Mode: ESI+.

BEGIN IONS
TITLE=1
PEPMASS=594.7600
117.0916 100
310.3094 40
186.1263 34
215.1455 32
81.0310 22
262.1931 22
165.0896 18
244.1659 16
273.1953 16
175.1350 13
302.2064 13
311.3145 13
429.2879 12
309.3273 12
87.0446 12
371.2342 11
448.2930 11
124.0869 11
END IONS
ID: By mass alone: 124.0869 C6H10N3+, 117.0916 C6H13O2+, 87.0446 C4H7O2+. Observed at 9.1 min.

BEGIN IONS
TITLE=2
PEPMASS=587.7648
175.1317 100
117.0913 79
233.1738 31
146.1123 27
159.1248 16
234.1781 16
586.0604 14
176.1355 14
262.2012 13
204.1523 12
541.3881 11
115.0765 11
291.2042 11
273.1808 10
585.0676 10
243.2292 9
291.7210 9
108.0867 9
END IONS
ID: By mass alone: 159.1248 C6H15N4O+, 117.0913 C6H13O2+. Observed at 9.2 min.

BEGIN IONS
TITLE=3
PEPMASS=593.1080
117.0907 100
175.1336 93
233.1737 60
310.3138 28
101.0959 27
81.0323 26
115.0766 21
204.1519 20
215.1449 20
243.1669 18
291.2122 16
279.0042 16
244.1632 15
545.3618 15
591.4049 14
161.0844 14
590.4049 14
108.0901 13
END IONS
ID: By mass alone: 117.0907 C6H13O2+, 101.0959 C6H13O+. Observed at 9.2 min.

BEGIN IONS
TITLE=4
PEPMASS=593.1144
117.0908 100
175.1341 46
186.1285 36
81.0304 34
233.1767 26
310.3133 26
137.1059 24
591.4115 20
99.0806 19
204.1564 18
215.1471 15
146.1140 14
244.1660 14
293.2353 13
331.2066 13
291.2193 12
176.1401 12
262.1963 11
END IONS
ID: By mass alone: 117.0908 C6H13O2+, 99.0806 C6H11O+. Observed at 9.2 min.

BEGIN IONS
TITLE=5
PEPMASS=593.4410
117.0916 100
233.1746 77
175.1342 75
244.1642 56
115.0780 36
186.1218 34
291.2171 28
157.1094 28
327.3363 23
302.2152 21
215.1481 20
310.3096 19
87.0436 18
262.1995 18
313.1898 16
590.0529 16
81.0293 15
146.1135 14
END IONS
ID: By mass alone: 117.0916 C6H13O2+. Observed at 9.2 min.

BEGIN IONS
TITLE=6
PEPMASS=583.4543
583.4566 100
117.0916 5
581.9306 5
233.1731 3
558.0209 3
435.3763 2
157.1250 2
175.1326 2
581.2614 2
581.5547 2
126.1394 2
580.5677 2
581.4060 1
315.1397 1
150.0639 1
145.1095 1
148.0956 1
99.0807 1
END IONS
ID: By mass alone: 117.0916 C6H13O2+, 99.0807 C6H11O+. Observed at 9.2 min.

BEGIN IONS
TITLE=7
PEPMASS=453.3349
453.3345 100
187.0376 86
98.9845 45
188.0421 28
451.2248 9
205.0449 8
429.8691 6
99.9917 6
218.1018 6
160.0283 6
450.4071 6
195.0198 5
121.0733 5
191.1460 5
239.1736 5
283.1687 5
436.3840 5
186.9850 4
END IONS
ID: Best ion formula, uncertain: C30H45O3+. This scan alone may not settle the call. Observed at 9.2 min.

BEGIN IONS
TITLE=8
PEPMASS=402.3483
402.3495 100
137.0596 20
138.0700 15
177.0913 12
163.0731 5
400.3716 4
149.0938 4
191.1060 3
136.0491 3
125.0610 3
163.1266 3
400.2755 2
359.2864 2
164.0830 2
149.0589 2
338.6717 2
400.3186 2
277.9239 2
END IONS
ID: Unassigned. Observed at 9.2 min.

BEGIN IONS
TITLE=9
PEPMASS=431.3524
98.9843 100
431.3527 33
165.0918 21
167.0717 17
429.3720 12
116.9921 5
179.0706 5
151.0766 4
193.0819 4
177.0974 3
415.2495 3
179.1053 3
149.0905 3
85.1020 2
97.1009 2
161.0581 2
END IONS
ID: Best ion formula, uncertain: C28H47O3+. This scan alone may not settle the call. Some main peaks are unassigned, so the spectrum may be mixed. Observed at 9.2 min.

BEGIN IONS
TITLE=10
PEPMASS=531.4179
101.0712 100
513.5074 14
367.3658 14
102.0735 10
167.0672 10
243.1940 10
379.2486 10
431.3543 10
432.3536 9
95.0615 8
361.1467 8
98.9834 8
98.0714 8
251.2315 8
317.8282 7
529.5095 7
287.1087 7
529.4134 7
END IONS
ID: Best ion formula, uncertain: C32H60KO3+. This ion alone may not settle the call. Some main peaks are unassigned, so the spectrum may be mixed. Observed at 9.3 min.

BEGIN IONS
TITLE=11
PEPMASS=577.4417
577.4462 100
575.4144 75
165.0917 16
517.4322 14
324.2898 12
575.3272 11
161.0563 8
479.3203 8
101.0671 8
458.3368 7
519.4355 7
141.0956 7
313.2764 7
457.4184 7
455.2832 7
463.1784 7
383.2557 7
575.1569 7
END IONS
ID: By mass alone: 165.0917 C10H13O2+. Observed at 9.4 min.

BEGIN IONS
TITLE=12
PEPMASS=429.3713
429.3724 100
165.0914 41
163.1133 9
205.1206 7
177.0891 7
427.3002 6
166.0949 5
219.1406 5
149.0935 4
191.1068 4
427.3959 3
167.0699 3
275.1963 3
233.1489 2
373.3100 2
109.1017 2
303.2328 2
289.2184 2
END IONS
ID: Best ion formula, uncertain: C29H49O2+. This scan alone may not settle the call. Observed at 9.4 min.

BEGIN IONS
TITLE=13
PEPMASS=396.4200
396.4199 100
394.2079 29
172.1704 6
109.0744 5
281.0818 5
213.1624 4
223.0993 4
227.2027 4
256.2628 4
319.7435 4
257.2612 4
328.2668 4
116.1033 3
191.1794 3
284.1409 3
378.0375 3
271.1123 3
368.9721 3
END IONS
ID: Best ion formula, uncertain: C26H54NO+. This scan alone may not settle the call. Observed at 9.4 min.

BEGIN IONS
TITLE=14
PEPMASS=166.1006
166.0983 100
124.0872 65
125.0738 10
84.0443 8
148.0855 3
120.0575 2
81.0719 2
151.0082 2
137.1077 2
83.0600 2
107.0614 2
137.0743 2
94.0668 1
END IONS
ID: No annotation. Observed at 9.4 min.

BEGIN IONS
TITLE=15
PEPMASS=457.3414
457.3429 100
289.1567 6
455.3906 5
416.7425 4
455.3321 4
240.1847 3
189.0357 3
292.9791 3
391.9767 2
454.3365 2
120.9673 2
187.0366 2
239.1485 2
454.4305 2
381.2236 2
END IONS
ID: Best ion formula, uncertain: C28H45N2O3+. This scan alone may not settle the call. Observed at 9.4 min.

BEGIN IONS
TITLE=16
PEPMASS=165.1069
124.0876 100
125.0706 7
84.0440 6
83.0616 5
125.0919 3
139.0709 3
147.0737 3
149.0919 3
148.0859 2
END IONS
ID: Unassigned. Observed at 9.5 min.

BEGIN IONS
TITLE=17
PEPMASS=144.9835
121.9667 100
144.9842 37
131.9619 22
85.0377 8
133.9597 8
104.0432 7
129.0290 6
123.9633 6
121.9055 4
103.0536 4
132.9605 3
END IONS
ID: Best ion formula, uncertain: C5H2N2NaS+. This scan alone may not settle the call. Some main peaks are unassigned, so the spectrum may be mixed. Observed at 9.6 min.

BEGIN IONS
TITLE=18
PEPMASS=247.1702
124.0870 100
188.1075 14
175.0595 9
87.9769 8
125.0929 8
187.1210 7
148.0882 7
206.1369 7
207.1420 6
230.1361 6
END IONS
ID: Best ion formula, uncertain: C16H23O2+. This scan alone may not settle the call. Observed at 9.6 min.

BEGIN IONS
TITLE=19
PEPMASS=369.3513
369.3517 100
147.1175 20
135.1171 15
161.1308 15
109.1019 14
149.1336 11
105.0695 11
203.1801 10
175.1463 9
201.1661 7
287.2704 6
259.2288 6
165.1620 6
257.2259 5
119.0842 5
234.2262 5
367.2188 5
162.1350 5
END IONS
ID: By mass alone: 147.1175 C11H15+, 135.1171 C10H15+. Observed at 9.7 min.

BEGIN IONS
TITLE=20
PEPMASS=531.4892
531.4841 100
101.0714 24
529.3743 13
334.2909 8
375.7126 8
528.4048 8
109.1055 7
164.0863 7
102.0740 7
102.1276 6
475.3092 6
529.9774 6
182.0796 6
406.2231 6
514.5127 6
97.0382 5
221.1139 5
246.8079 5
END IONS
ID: By mass alone: 102.1276 C6H16N+, 101.0714 C4H9N2O+. Observed at 9.7 min.

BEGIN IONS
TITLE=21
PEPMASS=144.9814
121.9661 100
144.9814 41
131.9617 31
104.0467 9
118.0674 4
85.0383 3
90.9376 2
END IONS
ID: Best ion formula, uncertain: C2H7ClO3P+. This scan alone may not settle the call. Some main peaks are unassigned, so the spectrum may be mixed. Observed at 9.8 min.

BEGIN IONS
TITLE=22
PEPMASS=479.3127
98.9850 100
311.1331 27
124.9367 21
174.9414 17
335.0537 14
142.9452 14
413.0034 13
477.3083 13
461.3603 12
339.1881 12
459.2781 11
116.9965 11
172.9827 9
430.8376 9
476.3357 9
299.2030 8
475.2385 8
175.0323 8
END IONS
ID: Best ion formula, uncertain: C24H48O7P+. This scan alone may not settle the call. Observed at 10.0 min.

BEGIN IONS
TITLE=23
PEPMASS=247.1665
124.0873 100 C6H10N3+
247.1669 15 C12H19N6+ (precursor)
125.0866 10
165.1164 10
206.1384 8
206.1076 5
80.9490 5
END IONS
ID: Best ion formula, uncertain: C12H19N6+. This scan alone may not settle the call. Observed at 10.0 min.

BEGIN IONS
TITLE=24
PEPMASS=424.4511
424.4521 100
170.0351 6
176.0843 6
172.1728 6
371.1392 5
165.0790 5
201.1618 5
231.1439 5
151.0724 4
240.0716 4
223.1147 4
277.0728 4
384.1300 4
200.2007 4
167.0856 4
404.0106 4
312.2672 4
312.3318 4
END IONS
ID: Best ion formula, uncertain: C28H58NO+. This scan alone may not settle the call. Observed at 10.0 min.

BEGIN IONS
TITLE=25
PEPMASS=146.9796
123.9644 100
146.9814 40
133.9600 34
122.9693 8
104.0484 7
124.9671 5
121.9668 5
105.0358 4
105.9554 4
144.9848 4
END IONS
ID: Reads as inorganic or metal-containing ion. Observed at 10.1 min.

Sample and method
Species: Homo sapiens
Instrument: maXis impact HD
Material: stool (fecal swab)
Method: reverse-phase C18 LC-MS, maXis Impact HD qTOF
Extract: 90% ethanol-water
Data set: American Gut Phase 1 - Metabolomics
